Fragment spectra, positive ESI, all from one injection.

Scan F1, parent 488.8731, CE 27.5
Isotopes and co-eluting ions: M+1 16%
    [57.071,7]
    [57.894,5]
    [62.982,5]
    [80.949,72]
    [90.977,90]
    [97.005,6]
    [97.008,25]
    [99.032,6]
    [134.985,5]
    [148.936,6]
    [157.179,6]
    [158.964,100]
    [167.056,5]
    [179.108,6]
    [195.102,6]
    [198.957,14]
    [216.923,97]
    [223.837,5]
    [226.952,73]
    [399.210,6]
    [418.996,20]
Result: Reads as inorganic or metal-containing ion. (p = 0.80). Retention 10.7 min.

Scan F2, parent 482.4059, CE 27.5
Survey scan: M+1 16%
    [57.071,6] = C4H9+
    [69.071,6] = C5H9+
    [80.948,5]
    [82.946,7]
    [89.060,91]
    [90.977,7]
    [97.006,19]
    [97.009,19]
    [107.071,6] = C4H11O3+
    [119.001,5]
    [133.086,100]
    [145.986,5]
    [149.117,10] = C7H17O3+
    [177.112,23]
    [195.123,7] = C8H19O5+
    [229.121,8]
    [239.149,7] = C10H23O6+
    [279.183,5]
    [283.176,34] = C12H27O7+
    [288.923,5]
    [360.336,5]
    [440.302,5]
Result: C25H56NO7+; most likely C25H52O7 as [M+NH4]+. No structure assigned. Class: Organooxygen compounds. (p = 0.88). Retention 10.7 min.
Candidates for C25H52O7 [M+NH4]+, with the chance of each: CCCCCCCCCCCCCOCCOCCOCCOCCOCCOCCO: 0.27; CCCCCCCCCCCC(C)OCCOCCOCCOCCOCCOCCO (in silico): 0.08; something else: 0.65

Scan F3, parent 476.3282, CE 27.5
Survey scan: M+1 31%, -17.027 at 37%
    [81.926,7]
    [89.060,7]
    [95.086,7] = C7H11+
    [97.007,31]
    [133.086,15]
    [158.965,7]
    [174.010,6]
    [235.052,7]
    [261.272,7]
    [291.115,18] = C16H20O3P+
    [301.807,7]
    [347.178,100] = C20H28O3P+
    [358.355,6]
    [360.818,7]
    [385.119,6]
    [403.241,22] = C24H36O3P+
    [407.235,25]
Result: Ion formula probably C28H47NO3P+. Class: Benzene and substituted derivatives. A better scan would help confirm this. (p = 0.72). Retention 10.7 min.

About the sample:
Sample origin: Homo sapiens
Acquired on: Thermo Q Exactive Orbitrap
Extract: hexane phase
Time: day 12
Treatment: adipogenic differentiation cocktail
Strain: TERT-hWA
Method: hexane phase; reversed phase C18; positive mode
Material: Adipocyte spheroids
Study: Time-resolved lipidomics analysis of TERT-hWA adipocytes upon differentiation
